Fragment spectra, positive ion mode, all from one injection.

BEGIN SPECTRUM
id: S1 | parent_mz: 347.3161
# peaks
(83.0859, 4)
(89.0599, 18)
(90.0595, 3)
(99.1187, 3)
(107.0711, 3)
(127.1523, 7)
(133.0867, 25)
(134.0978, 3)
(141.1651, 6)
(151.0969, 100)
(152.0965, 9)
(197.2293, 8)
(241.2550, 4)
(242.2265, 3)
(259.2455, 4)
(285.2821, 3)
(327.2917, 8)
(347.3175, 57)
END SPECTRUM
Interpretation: Likely formula C20H42O4 ([M+H]+, ion C20H43O4+). A better scan would help confirm this. Retention 444 s.
Candidates for C20H42O4 [M+H]+, with the chance of each: 2-[2-(2-tetradecoxyethoxy)ethoxy]ethanol, CCCCCCCCCCCCCCOCCOCCOCCO (0.31); 2-[2-(2-tetradecan-5-yloxyethoxy)ethoxy]ethanol, CCCCCCCCCC(CCCC)OCCOCCOCCO (0.05); 2-[2-(2-tetradecan-7-yloxyethoxy)ethoxy]ethanol, CCCCCCCC(CCCCCC)OCCOCCOCCO (0.04); 1-[2-[2-(2-hexoxyethoxy)ethoxy]ethoxy]octane, CCCCCCCCOCCOCCOCCOCCCCCC (0.04); 1-[2-[2-(2-heptoxyethoxy)ethoxy]ethoxy]heptane, CCCCCCCOCCOCCOCCOCCCCCCC (0.03); not listed (0.53)

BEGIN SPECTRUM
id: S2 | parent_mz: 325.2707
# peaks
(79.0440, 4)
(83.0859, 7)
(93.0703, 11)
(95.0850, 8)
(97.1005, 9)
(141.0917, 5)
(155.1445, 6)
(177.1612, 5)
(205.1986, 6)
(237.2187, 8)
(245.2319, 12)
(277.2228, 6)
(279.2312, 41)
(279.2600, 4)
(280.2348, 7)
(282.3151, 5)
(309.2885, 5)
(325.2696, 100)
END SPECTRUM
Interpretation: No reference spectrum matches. Tentative formulas, best first: C20H37O3+ (42% of fragment height). Small ions: 97.1005 C7H13+, 95.0850 C7H11+, 93.0703 C7H9+, 83.0859 C6H11+. Retention 448 s.

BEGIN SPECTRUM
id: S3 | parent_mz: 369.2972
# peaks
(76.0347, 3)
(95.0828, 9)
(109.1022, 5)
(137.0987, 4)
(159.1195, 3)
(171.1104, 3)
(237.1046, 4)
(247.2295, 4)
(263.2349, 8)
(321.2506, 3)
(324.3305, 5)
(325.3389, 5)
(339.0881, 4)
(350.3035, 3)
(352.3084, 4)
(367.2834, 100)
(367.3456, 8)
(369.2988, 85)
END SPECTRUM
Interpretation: Ion formula probably C22H41O4+. A better scan would help confirm this. Retention 448 s.

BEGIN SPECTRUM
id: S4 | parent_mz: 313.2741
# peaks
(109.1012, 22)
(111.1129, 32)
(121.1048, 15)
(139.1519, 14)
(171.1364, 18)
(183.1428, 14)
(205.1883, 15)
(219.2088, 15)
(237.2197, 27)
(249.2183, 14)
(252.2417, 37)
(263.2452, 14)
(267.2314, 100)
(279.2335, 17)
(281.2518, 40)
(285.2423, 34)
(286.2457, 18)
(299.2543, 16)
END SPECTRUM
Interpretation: Ion formula probably C19H37O3+. Retention 449 s.

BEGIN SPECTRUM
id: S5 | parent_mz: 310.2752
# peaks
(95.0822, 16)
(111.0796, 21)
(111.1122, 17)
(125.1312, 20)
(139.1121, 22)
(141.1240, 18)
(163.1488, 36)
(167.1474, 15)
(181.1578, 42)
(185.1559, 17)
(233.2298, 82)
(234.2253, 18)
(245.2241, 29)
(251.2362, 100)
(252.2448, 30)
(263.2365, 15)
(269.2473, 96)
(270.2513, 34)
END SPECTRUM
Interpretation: Ion formula probably C19H36NO2+. Retention 450 s.

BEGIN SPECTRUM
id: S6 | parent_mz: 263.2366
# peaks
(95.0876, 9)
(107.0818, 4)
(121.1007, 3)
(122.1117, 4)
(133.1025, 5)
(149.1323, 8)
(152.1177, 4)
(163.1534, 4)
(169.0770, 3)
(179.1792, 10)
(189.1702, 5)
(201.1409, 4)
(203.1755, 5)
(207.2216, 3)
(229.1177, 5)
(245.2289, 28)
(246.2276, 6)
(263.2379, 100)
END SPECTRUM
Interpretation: Ion formula C18H31O+; adduct and structure open. Retention 450 s.

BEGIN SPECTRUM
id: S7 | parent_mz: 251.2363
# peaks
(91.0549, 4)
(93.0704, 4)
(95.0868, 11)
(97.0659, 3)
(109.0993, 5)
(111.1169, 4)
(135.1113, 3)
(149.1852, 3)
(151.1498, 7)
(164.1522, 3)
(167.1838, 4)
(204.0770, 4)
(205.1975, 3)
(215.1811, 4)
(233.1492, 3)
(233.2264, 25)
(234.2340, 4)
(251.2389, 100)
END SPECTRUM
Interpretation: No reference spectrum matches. No confident formula. Precursor loses H2O to 233.2264. Small ions: 111.1169 C8H15+, 97.0659 C6H9O+, 93.0704 C7H9+. Retention 450 s.

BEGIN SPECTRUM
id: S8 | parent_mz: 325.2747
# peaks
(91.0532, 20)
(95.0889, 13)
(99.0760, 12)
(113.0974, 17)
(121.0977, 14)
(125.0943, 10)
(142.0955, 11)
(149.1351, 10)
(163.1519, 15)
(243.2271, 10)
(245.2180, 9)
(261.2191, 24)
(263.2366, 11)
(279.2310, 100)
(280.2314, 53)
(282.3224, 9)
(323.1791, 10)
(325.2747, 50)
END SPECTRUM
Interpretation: Likely formula C20H36O3 ([M+H]+, ion C20H37O3+). Retention 450 s.

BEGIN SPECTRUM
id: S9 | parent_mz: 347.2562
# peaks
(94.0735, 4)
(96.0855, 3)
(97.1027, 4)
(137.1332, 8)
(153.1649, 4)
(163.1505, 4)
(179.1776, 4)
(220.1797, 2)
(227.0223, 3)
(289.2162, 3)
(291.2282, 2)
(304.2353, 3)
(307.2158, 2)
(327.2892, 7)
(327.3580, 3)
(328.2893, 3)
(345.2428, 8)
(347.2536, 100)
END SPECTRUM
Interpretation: Ion formula probably C20H36NaO3+. This ion alone may not settle the call. Retention 451 s.

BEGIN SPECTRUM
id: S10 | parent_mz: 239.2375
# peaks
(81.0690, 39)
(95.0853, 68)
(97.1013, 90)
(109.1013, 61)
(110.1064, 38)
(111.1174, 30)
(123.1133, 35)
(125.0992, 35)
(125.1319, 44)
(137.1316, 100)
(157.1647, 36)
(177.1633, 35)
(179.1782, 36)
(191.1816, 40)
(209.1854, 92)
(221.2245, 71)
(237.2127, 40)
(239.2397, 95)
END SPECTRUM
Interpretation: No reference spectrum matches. No confident formula. Small ions: 125.1319 C9H17+, 111.1174 C8H15+, 109.1013 C8H13+, 97.1013 C7H13+, 95.0853 C7H11+. Retention 452 s.

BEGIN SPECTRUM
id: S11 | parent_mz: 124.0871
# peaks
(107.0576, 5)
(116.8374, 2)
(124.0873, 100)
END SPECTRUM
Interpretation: Ion formula C6H10N3+; adduct and structure open. A better scan would help confirm this. Retention 452 s.

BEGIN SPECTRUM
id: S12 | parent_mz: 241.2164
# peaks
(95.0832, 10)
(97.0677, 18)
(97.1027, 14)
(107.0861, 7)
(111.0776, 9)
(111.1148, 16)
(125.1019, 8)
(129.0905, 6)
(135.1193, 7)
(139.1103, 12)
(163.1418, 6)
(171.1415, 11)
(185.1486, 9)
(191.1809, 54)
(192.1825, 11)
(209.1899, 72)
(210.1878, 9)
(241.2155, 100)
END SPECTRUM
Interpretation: Ion formula probably C15H29O2+. A better scan would help confirm this. Retention 454 s.

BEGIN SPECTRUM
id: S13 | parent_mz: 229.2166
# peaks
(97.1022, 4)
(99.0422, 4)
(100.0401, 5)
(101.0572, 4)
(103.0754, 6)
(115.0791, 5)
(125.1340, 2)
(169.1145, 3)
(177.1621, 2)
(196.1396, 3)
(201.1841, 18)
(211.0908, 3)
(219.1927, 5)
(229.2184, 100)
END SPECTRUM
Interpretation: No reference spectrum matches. No confident formula. Precursor loses C2H4 to 201.1841. Small ions: 97.1022 C7H13+. Retention 458 s.

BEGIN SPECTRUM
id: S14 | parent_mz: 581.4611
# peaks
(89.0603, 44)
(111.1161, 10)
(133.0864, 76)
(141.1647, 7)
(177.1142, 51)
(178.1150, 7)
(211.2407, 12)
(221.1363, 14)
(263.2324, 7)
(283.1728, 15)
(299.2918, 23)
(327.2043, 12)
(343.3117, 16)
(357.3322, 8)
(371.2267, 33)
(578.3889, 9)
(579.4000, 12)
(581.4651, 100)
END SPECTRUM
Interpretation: Likely formula C31H64O9 ([M+H]+, ion C31H65O9+). Likely class: Organooxygen compounds. Retention 460 s.
Candidates for C31H64O9 [M+H]+, with the chance of each: CCCCCCCCCCCCCCCOCCOCCOCCOCCOCCOCCOCCOCCO (0.28); not listed (0.72)

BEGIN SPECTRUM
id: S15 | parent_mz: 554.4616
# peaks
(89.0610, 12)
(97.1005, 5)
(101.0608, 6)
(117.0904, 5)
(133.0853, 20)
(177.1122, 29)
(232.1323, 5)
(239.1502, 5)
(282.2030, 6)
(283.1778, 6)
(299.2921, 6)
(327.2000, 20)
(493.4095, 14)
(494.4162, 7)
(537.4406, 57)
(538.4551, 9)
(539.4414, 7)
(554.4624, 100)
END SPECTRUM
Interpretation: Ion formula probably C29H64NO8+. Retention 462 s.

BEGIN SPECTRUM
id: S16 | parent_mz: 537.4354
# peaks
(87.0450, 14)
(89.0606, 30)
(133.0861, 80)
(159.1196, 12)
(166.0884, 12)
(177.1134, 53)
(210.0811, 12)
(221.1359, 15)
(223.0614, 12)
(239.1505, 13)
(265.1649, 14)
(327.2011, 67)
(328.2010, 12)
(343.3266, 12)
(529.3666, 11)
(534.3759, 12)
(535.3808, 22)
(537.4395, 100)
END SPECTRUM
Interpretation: Ion formula probably C29H61O8+. Retention 462 s.

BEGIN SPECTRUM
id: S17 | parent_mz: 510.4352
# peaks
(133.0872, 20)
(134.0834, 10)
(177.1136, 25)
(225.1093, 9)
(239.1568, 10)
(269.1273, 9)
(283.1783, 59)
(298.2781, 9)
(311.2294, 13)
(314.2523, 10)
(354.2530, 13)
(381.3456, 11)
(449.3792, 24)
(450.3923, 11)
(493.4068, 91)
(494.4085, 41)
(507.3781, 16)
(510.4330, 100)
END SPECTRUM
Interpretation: Ion formula probably C27H60NO7+. Retention 463 s.

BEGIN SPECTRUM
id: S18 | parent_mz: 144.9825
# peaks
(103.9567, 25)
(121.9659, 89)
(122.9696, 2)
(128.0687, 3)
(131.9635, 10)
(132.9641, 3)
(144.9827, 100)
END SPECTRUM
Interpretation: Ion formula probably C5H2N2NaS+. A better scan would help confirm this. Much of the strong signal is not assigned to this ion. Retention 464 s.

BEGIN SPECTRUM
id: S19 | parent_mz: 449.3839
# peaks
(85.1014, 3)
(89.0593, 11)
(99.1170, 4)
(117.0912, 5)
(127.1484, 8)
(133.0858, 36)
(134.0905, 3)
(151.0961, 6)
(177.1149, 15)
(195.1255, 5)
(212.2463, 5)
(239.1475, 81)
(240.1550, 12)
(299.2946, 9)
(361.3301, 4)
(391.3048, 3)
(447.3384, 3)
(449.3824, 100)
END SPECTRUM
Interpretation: Tentatively CCCCCCCCCCCCCCCOCCOCCOCCOCCOCCO or a related isomer (C25H52O6, [M+H]+). Likely class: Organooxygen compounds. Retention 464 s.
Candidates for C25H52O6 [M+H]+, with the chance of each: CCCCCCCCCCCCCCCOCCOCCOCCOCCOCCO (0.55); not listed (0.45)

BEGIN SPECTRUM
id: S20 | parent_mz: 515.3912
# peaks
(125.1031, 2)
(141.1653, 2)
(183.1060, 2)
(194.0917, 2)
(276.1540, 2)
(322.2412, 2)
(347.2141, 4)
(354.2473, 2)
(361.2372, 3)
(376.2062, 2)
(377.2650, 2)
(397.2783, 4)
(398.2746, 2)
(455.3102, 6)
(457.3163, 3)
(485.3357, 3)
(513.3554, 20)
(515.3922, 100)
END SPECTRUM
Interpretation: Ion formula probably C27H56NaO7+. This ion alone may not settle the call. Retention 464 s.

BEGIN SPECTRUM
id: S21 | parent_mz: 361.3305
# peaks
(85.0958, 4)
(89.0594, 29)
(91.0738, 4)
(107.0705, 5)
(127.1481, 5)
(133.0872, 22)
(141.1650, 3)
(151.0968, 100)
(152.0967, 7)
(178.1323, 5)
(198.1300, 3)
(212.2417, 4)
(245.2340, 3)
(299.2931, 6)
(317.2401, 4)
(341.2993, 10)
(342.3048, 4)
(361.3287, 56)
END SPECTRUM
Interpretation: Tentatively 2-[2-(2-pentadecoxyethoxy)ethoxy]ethanol, CCCCCCCCCCCCCCCOCCOCCOCCO or a related isomer (C21H44O4, [M+H]+). A better scan would help confirm this. Retention 464 s.
Candidates for C21H44O4 [M+H]+, with the chance of each: 2-[2-(2-pentadecoxyethoxy)ethoxy]ethanol, CCCCCCCCCCCCCCCOCCOCCOCCO (0.62); 1-[2-[2-(2-pentoxyethoxy)ethoxy]ethoxy]decane, CCCCCCCCCCOCCOCCOCCOCCCCC (0.03); not listed (0.35)

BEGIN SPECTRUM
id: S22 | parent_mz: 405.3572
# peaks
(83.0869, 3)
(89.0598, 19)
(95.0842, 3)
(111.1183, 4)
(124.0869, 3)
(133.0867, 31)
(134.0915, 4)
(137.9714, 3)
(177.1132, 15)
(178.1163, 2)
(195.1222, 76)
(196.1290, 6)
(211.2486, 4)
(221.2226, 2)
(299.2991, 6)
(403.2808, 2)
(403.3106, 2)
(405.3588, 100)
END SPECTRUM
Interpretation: Tentatively 2-[2-[2-(2-pentadecoxyethoxy)ethoxy]ethoxy]ethanol, CCCCCCCCCCCCCCCOCCOCCOCCOCCO or a related isomer (C23H48O5, [M+H]+). Likely class: Organooxygen compounds. Retention 465 s.
Candidates for C23H48O5 [M+H]+, with the chance of each: 2-[2-[2-(2-pentadecoxyethoxy)ethoxy]ethoxy]ethanol, CCCCCCCCCCCCCCCOCCOCCOCCOCCO (0.63); not listed (0.37)

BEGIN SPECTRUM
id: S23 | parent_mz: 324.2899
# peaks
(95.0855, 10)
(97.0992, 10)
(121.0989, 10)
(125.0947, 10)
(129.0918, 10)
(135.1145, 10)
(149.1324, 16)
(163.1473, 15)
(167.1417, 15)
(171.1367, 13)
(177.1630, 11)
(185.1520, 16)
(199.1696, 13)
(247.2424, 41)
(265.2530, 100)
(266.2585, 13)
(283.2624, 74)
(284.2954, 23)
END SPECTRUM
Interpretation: Ion formula probably C20H38NO2+. Retention 466 s.

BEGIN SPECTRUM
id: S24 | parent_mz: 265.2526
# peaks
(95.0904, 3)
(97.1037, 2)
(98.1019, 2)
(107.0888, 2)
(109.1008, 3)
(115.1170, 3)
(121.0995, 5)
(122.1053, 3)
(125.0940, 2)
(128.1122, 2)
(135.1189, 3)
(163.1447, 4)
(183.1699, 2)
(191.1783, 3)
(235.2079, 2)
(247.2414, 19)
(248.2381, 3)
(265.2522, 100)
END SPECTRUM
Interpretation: Likely formula C18H32O ([M+H]+, ion C18H33O+). Retention 466 s.

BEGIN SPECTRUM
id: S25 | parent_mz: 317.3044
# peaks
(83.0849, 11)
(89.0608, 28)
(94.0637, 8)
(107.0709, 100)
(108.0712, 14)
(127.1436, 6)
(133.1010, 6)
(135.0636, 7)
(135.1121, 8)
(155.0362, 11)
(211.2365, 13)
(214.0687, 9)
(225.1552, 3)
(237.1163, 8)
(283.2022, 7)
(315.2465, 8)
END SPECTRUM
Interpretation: Ion formula probably C19H41O3+. A better scan would help confirm this. Retention 467 s.
Candidates for C19H40O3 [M+H]+, with the chance of each: 2-methoxy-3-pentadecoxypropan-1-ol, CCCCCCCCCCCCCCCOCC(CO)OC (0.09); 2-(2-pentadecoxyethoxy)ethanol, CCCCCCCCCCCCCCCOCCOCCO (0.05); not listed (0.86)

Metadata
Organism: Homo sapiens
Mass spectrometer: maXis
Preparation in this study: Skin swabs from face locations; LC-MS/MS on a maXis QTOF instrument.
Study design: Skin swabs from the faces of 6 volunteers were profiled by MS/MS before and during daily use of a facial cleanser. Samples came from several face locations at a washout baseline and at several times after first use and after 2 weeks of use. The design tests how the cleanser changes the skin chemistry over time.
Material: facial skin swab
Treatment: Colgate facial cleanser
Time: day 14, 0 hours after use
Study: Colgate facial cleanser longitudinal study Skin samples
